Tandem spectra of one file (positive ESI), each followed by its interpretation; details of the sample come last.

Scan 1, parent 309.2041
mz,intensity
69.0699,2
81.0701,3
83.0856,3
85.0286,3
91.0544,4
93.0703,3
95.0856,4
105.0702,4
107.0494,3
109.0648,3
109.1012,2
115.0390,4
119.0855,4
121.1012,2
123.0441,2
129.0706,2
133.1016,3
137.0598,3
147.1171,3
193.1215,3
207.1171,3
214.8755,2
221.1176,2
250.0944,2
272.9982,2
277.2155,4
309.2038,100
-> Tentative composition C16H30NaO4+. It comes off at 30.2 min.
Assigned peaks: 309.2038: C16H30NaO4+ precursor; 147.1171: C11H15+; 137.0598: C8H9O2+; 133.1016: C10H13+; 129.0706: C10H9+; 123.0441: C7H7O2+; 121.1012: C9H13+; 119.0855: C9H11+; 115.0390: C5H7O3+; 109.1012: C8H13+; 109.0648: C7H9O+; 107.0494: C7H7O+; 105.0702: C8H9+; 95.0856: C7H11+; 93.0703: C7H9+; 91.0544: C7H7+; 85.0286: C4H5O2+; 83.0856: C6H11+; 81.0701: C6H9+; 69.0699: C5H9+

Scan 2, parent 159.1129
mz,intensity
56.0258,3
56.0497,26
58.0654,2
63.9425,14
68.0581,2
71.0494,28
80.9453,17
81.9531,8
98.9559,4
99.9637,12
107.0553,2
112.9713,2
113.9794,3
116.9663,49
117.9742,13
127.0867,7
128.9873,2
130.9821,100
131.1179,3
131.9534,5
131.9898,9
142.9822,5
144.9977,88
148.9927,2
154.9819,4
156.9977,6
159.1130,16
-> No formula scored well. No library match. It comes off at 27.8 min.

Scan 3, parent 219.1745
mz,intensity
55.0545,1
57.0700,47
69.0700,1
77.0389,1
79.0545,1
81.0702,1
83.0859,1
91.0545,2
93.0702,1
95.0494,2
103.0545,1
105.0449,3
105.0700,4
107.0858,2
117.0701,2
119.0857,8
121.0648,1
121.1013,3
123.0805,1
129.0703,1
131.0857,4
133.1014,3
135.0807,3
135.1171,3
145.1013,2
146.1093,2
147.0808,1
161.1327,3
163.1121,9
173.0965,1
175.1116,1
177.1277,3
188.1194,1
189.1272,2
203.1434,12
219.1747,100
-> Tentatively 3,5-Di-tert-butyl-4-hydroxybenzyl alcohol, CC(C)(C)c1cc(CO)cc(C(C)(C)C)c1O (C15H24O2, [M+H-H2O]+). It comes off at 30.7 min.
Ranked candidates: 0.53 3,5-Di-tert-butyl-4-hydroxybenzyl alcohol, CC(C)(C)c1cc(CO)cc(C(C)(C)C)c1O as [M+H-H2O]+; 0.05 C=C1C=C(C(C)(C)C)C(=O)C(C(C)(C)C)=C1 as [M+H]+; 0.42 something else
Assigned peaks: 219.1747: C15H23O+ precursor; 203.1434: C14H19O+ (loss of CH4); 189.1272: C13H17O+ (loss of C2H6); 177.1277: C12H17O+ (loss of C3H6); 163.1121: C11H15O+ (loss of C4H8); 161.1327: C12H17+ (loss of C3H6O); 135.1171: C10H15+ (loss of C5H8O); 135.0807: C9H11O+ (loss of C6H12); 133.1014: C10H13+ (loss of C5H10O); 131.0857: C10H11+ (loss of C5H12O); 121.1013: C9H13+ (loss of C6H10O); 119.0857: C9H11+; 117.0701: C9H9+; 107.0858: C8H11+; 105.0700: C8H9+; 95.0494: C6H7O+; 91.0545: C7H7+; 57.0700: C4H9+

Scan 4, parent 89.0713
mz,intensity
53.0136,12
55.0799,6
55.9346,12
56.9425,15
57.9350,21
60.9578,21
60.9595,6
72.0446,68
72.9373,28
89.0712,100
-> Ion C3H9N2O+, likely [M+H]+ of C3H8N2O; structure open. It comes off at 27.8 min.

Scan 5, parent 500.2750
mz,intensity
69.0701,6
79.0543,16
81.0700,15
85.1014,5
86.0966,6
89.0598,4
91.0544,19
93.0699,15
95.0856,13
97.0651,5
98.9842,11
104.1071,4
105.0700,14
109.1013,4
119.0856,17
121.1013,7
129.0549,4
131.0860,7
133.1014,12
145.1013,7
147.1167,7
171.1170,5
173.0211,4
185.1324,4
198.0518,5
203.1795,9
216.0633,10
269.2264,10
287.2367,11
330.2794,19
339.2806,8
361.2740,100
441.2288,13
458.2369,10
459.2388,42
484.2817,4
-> Lipid LPE 18:2 (C23H44NO7P, [M+Na]+); chains and positions are not fixed. This scan alone may not settle the call. It comes off at 30.8 min.
Assigned peaks: 330.2794: C22H36NO+; 287.2367: C20H31O+; 269.2264: C20H29+; 203.1795: C15H23+; 185.1324: C14H17+; 171.1170: C13H15+; 147.1167: C11H15+; 145.1013: C11H13+; 133.1014: C10H13+; 131.0860: C10H11+; 129.0549: C6H9O3+; 121.1013: C9H13+; 119.0856: C9H11+; 109.1013: C8H13+; 105.0700: C8H9+; 104.1071: C5H14NO+; 97.0651: C6H9O+; 95.0856: C7H11+; 93.0699: C7H9+; 91.0544: C7H7+; 89.0598: C4H9O2+; 86.0966: C5H12N+; 85.1014: C6H13+; 81.0700: C6H9+; 79.0543: C6H7+; 69.0701: C5H9+

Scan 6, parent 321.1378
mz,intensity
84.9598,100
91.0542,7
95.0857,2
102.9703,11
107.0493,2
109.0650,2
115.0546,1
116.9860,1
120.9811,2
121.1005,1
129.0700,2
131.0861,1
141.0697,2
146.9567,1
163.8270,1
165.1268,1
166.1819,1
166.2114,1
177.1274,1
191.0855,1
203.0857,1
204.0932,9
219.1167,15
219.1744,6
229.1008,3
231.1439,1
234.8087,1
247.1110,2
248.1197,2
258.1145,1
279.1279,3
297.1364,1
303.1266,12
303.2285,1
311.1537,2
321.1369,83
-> Mass differences fit H2O to 303.1266. No formula scored well. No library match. It comes off at 30.2 min.

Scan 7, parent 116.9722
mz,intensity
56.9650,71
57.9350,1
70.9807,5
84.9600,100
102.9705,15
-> Likely inorganic or metal-containing ion. It comes off at 31.3 min.

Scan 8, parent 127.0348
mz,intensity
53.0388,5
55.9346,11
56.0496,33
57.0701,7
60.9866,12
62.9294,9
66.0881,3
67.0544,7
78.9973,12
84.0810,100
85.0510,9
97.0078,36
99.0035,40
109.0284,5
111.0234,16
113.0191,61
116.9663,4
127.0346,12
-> Mass differences fit C2H4 to 99.0035. No formula scored well. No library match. It comes off at 27.7 min.

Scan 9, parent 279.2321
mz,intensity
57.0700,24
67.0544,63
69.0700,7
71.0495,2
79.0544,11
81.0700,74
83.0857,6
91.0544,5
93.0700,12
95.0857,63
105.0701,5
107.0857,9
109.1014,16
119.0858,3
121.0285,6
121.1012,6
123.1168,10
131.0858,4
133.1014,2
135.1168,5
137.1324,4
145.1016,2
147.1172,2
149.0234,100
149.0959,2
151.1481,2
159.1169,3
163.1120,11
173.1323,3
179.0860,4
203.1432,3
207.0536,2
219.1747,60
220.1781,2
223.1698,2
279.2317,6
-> Composition C18H31O2+; not identified further. Class: Fatty Acyls. It comes off at 30.2 min.
Assigned peaks: 279.2317: C18H31O2+ precursor; 219.1747: C15H23O+ (loss of C3H8O); 163.1120: C11H15O+; 135.1168: C10H15+; 123.1168: C9H15+; 121.1012: C9H13+; 109.1014: C8H13+; 107.0857: C8H11+; 105.0701: C8H9+; 95.0857: C7H11+; 93.0700: C7H9+; 91.0544: C7H7+; 83.0857: C6H11+; 81.0700: C6H9+; 79.0544: C6H7+; 69.0700: C5H9+; 67.0544: C5H7+; 57.0700: C4H9+

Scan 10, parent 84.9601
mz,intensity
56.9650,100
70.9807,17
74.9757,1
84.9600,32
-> Reads as calcium adduct ion (CaCHO2+). It comes off at 24.2 min.

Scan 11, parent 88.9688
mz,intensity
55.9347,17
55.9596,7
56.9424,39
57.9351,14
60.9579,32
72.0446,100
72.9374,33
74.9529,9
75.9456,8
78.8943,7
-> Likely inorganic or metal-containing ion. It comes off at 25.6 min.

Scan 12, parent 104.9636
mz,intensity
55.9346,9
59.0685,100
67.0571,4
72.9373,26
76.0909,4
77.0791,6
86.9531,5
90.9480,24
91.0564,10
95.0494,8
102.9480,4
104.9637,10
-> Mass differences fit CH4O to 72.9373. No formula scored well. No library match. It comes off at 29.1 min.

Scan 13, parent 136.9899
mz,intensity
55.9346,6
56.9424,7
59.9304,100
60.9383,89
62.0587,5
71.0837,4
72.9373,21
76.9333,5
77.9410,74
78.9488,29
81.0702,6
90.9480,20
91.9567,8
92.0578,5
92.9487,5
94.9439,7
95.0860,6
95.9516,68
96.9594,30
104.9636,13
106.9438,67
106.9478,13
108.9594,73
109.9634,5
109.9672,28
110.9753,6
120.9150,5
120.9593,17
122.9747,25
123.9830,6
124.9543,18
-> Likely inorganic or metal-containing ion. It comes off at 26.5 min.

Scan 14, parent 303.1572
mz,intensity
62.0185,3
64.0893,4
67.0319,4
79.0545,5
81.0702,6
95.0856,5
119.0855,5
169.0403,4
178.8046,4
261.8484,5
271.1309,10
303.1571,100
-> Tentative composition C16H24NaO4+. It comes off at 29.9 min.
Ranked candidates for C16H24O4 [M+Na]+: 0.10 5(6)-dihydro-6-methoxyterrecyclic acid A, COCC1C(=O)CC2C3CCC(C(=O)O)C12CC3(C)C; 0.90 something else
Assigned peaks: 303.1571: C16H24NaO4+ precursor; 271.1309: C15H20NaO3+ (loss of CH4O); 119.0855: C9H11+; 95.0856: C7H11+; 81.0702: C6H9+; 79.0545: C6H7+

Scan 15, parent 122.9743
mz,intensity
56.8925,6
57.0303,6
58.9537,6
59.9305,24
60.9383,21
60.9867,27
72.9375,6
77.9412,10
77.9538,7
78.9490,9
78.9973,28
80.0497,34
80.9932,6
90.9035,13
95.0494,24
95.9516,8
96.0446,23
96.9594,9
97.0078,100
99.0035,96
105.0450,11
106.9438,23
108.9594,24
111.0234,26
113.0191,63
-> No formula scored well. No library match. It comes off at 26.2 min.

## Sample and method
Sample origin: Mus musculus
Acquired on: Orbitrap ID-X
Preparation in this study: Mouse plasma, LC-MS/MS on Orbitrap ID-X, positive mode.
Run details: material: plasma; method: positive mode, Orbitrap ID-X; treatment: Daboia russelii venom; time: 24 h
Project: Snake Metabolomics bothrops Daboia
Keywords: Snake Metabolomics
